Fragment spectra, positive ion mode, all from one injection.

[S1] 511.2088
* 265.083/79
* 267.100/999 (C17H15O3+)
* 268.102/162
* 269.208/155
* 282.101/35
* 285.110/126 (C17H17O4+)
* 286.113/33
* 291.109/33
* 395.150/38
* 395.654/39
Interpretation: Ion formula probably C30H32NaO6+. Observed at 395 s.

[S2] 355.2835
* 81.069/268 (C6H9+)
* 83.084/226
* 95.084/188
* 107.084/131
* 109.101/171 (C8H13+)
* 119.085/195 (C9H11+)
* 121.099/222
* 123.117/194 (C9H15+)
* 133.102/141 (C10H13+)
* 135.116/100 (C10H15+)
* 141.127/121 (C9H17O+)
* 153.124/146
* 161.132/750 (C12H17+)
* 175.146/135
* 179.180/174
* 203.032/999
* 203.170/127
* 215.036/103
* 245.226/537 (C18H29+)
* 263.237/896 (C18H31O+)
* 268.059/114
* 284.052/268
* 293.053/135
* 324.084/486
* 337.273/699 (C21H37O3+)
* 339.108/319
* 353.271/109
* 355.284/249 (C21H39O4+ (precursor))
Interpretation: Composition C21H39O4+; not identified further. Observed at 397 s.

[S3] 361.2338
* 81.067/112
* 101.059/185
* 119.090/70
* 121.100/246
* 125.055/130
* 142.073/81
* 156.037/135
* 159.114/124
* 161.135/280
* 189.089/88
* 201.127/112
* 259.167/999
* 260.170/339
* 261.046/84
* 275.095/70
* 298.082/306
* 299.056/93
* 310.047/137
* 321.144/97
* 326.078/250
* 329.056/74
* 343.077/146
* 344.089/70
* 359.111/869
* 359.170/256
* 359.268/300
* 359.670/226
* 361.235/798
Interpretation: Ion formula probably C20H34NaO4+. Some main peaks are unassigned, so the spectrum may be mixed. Observed at 398 s.

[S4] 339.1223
* 107.084/34
* 135.114/28
* 165.017/39 (C8H5O4+)
* 177.018/76 (C9H5O4+)
* 177.053/54 (C10H9O3+)
* 201.052/27
* 203.034/34
* 204.035/29
* 219.065/826 (C12H11O4+)
* 220.070/145
* 297.112/25
* 337.136/25
* 337.274/65
* 339.122/999 (C20H19O5+ (precursor))
Interpretation: Composition C20H19O5+; not identified further. A better scan would help confirm this. Observed at 399 s.

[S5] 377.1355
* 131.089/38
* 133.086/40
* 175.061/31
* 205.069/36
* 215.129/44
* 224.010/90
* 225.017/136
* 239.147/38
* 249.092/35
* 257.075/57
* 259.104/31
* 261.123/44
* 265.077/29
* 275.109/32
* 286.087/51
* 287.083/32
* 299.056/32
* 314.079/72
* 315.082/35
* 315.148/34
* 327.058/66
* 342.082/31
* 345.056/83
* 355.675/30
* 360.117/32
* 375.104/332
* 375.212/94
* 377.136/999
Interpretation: Ion formula probably C21H22NaO5+. Observed at 399 s.

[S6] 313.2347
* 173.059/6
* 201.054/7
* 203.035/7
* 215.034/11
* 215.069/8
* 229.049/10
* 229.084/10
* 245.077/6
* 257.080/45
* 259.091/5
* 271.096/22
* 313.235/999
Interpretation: Composition C16H34NaO4+; not identified further. Another ion of the same compound would help confirm this. Observed at 401 s.

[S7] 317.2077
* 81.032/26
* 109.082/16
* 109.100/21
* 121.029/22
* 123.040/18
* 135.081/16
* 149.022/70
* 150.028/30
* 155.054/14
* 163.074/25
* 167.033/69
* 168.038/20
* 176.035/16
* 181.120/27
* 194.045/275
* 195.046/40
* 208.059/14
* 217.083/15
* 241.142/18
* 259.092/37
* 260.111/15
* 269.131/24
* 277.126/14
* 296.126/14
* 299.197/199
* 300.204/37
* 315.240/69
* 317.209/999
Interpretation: Neutral losses: H2O to 299.197. Fragments with one fitting formula: 109.100 C8H13+. Observed at 405 s.

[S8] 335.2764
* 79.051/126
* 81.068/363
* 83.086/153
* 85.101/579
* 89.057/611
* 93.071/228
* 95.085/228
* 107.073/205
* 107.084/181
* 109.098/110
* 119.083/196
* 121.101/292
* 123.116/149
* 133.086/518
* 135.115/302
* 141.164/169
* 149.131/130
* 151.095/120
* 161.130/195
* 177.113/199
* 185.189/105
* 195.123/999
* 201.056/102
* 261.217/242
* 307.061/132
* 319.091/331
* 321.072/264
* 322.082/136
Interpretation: Fragments with one fitting formula: 149.131 C11H17+, 141.164 C10H21+, 135.115 C10H15+, 133.086 C6H13O3+, 123.116 C9H15+, 121.101 C9H13+, 95.085 C7H11+, 85.101 C6H13+, 83.086 C6H11+. Possible markers: 133.086 (polyethylene glycol unit). Observed at 407 s.

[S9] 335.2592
* 81.069/97 (C6H9+)
* 85.101/60 (C6H13+)
* 89.058/90
* 93.069/67 (C7H9+)
* 95.085/56 (C7H11+)
* 105.069/17 (C8H9+)
* 107.083/25
* 109.101/74 (C8H13+)
* 121.101/41 (C9H13+)
* 123.117/34 (C9H15+)
* 133.086/111
* 135.115/50 (C10H15+)
* 137.133/22
* 139.113/17
* 145.099/23
* 147.115/35
* 149.133/38 (C11H17+)
* 163.147/28 (C12H19+)
* 173.131/28 (C13H17+)
* 177.112/32
* 187.148/23 (C14H19+)
* 195.121/155
* 201.161/17
* 243.212/59
* 261.218/58
* 317.253/25
* 319.096/18
* 335.259/999 (C21H35O3+ (precursor))
Interpretation: Ion formula probably C21H35O3+. Another ion of the same compound would help confirm this. Observed at 408 s.

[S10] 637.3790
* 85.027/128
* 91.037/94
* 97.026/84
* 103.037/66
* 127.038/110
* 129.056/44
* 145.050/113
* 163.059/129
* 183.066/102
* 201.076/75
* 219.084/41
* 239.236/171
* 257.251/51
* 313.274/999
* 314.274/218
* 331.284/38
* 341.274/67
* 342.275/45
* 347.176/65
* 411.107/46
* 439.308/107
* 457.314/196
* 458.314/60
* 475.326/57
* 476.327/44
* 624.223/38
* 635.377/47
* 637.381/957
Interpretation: Neutral losses: C6H12O6 to 457.314, C12H20O10 to 313.274. Fragments with one fitting formula: 127.038 C6H7O3+, 85.027 C4H5O2+. Observed at 412 s.

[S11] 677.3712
* 95.047/8
* 123.114/12
* 129.050/8
* 161.132/8 (C12H17+)
* 163.058/15
* 229.086/8 (C14H13O3+)
* 259.081/8 (C11H15O7+)
* 290.785/8
* 291.196/12
* 313.269/10
* 337.269/10 (C19H38NaO3+)
* 347.105/10
* 347.172/15
* 348.103/8
* 349.139/11
* 355.282/9 (C21H39O4+)
* 356.286/8
* 363.211/13 (C28H27+)
* 365.103/14 (C12H22NaO11+)
* 384.148/8
* 499.258/8
* 515.317/100 (C25H48NaO9+)
* 516.317/53
* 674.375/15
* 674.873/11
* 675.365/8
* 675.448/8
* 677.372/999
Interpretation: Ion formula probably C31H58NaO14+. A better scan would help confirm this. Observed at 413 s.

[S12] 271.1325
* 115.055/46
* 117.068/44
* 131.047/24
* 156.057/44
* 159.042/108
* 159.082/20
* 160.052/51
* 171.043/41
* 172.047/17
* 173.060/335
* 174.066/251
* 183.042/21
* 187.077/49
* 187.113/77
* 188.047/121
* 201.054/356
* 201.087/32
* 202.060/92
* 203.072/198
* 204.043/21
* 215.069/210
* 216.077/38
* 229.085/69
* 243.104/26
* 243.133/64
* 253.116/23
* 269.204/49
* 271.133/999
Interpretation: Candidate ion formulas, none certain: C17H19O3+ 0.93. If C17H19O3+: assigned ions: 229.085 C14H13O3+, 215.069 C13H11O3+, 201.054 C12H9O3+, 183.042 C12H7O2+, 173.060 C11H9O2+, 171.043 C11H7O2+, 115.055 C9H7+. Neutral losses: C3H6 to 229.085, C4H8 to 215.069. Observed at 415 s.

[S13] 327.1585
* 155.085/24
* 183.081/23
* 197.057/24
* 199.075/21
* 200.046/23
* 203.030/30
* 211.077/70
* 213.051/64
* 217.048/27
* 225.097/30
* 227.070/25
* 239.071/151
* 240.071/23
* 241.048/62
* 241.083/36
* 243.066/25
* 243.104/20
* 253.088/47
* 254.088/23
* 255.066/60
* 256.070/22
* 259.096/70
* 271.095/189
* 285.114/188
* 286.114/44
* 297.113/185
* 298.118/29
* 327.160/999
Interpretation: Composition C20H23O4+; not identified further. A better scan would help confirm this. Observed at 415 s.

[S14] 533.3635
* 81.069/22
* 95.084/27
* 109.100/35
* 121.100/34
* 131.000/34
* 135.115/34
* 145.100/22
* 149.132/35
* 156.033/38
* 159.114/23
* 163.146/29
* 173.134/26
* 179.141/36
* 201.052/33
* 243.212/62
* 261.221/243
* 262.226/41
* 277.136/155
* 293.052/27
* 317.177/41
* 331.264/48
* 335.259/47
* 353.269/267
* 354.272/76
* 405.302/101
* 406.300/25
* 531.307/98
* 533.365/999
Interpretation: Fragments with one fitting formula: 149.132 C11H17+, 145.100 C11H13+, 109.100 C8H13+, 81.069 C6H9+. Observed at 416 s.

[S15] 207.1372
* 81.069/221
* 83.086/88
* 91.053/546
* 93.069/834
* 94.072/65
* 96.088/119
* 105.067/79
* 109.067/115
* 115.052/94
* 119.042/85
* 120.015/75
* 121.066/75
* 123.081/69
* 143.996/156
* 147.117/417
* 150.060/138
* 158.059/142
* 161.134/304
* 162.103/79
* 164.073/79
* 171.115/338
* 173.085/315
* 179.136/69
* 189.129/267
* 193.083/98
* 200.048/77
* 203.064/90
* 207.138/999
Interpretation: Composition C13H19O2+; not identified further. Observed at 419 s.

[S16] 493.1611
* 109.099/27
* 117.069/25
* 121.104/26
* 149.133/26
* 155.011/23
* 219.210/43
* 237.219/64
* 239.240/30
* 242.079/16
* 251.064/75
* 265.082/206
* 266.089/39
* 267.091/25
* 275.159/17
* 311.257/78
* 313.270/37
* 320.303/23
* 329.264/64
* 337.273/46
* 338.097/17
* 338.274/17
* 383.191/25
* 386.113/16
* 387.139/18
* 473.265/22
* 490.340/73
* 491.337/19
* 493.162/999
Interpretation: Ion formula probably C29H26NaO6+. A better scan would help confirm this. Observed at 420 s.

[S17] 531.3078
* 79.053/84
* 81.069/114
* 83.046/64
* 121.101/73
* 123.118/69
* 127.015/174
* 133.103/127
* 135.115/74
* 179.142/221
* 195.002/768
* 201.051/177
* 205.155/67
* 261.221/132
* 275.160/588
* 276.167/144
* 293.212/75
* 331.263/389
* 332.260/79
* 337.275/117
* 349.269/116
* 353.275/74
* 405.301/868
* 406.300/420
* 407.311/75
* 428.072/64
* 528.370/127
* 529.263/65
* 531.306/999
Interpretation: Fragments with one fitting formula: 121.101 C9H13+, 81.069 C6H9+, 79.053 C6H7+. Observed at 420 s.

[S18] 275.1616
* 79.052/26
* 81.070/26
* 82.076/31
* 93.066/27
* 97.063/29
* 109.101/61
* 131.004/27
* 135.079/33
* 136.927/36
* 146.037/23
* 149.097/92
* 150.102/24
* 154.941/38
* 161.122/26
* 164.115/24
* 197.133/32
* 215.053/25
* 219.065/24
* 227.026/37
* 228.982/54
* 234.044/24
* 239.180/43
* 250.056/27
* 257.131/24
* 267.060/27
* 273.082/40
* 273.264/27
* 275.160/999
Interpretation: Ion formula probably C15H24NaO3+. Observed at 420 s.

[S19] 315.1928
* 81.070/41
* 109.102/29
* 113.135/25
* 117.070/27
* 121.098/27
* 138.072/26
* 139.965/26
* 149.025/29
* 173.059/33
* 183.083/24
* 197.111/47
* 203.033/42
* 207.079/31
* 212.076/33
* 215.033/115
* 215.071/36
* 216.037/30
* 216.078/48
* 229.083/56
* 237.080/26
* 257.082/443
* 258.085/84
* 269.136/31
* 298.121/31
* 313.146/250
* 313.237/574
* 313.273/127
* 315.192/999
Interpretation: Ion formula probably C18H28NaO3+. Another ion of the same compound would help confirm this. Some main peaks are unassigned, so the spectrum may be mixed. Observed at 421 s.

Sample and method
Organism: Citrus sinensis
Instrument: maXis 4G
Preparation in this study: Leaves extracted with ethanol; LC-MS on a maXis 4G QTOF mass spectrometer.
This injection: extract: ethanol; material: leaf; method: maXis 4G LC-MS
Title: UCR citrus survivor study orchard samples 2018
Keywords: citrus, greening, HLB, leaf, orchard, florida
